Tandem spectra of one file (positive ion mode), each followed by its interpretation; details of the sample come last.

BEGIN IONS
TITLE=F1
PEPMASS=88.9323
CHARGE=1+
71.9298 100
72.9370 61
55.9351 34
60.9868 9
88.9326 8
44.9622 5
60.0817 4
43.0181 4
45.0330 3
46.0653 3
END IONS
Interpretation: Likely inorganic or metal-containing ion.

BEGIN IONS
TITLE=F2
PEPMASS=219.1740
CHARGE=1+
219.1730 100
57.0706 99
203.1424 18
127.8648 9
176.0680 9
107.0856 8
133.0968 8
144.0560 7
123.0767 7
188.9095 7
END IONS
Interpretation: Tentative composition C15H23O+. The call may need more than this one scan.
Chance of each structure: 3,5-Di-tert-butylbenzaldehyde, CC(C)(C)c1cc(C=O)cc(C(C)(C)C)c1 as [M+H]+, p=25% | 3,5-Di-tert-butyl-4-hydroxybenzyl alcohol, CC(C)(C)c1cc(CO)cc(C(C)(C)C)c1O as [M+H-H2O]+, p=6% | something else, p=69%

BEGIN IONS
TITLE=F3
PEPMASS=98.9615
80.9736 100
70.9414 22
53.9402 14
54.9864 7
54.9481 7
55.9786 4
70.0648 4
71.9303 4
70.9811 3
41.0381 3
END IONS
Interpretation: Likely inorganic or metal-containing ion.

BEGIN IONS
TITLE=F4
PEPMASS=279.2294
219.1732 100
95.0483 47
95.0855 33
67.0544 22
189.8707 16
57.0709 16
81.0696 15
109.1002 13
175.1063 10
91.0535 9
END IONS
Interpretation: Tentative composition C16H32NaO2+.

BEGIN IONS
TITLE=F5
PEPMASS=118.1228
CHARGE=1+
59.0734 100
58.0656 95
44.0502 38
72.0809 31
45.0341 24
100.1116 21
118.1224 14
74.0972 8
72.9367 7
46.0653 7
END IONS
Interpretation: Neutral losses: H2O to 100.1116, C2H6O to 72.0809. [M+H]+ of C6H15NO, probably N,N-Diethylethanolamine, CCN(CC)CCO.
Chance of each structure for C6H15NO [M+H]+: N,N-Diethylethanolamine, CCN(CC)CCO, p=80% | something else, p=20%

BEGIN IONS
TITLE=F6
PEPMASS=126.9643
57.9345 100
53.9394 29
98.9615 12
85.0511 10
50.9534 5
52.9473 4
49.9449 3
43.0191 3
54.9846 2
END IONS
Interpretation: Likely inorganic or metal-containing ion.

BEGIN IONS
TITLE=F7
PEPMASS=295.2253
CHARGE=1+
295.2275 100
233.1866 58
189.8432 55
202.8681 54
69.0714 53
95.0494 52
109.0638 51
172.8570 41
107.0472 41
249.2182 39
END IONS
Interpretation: Neutral losses: CH2O2 to 249.2182. Fragments with one fitting formula: 95.0494 C6H7O+.

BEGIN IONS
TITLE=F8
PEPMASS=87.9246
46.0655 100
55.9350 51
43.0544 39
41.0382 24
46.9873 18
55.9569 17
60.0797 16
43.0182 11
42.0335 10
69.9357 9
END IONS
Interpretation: No confident match or formula.

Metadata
Source: Homo sapiens
Acquired on: 6545 Q-TOF LC/MS
Study: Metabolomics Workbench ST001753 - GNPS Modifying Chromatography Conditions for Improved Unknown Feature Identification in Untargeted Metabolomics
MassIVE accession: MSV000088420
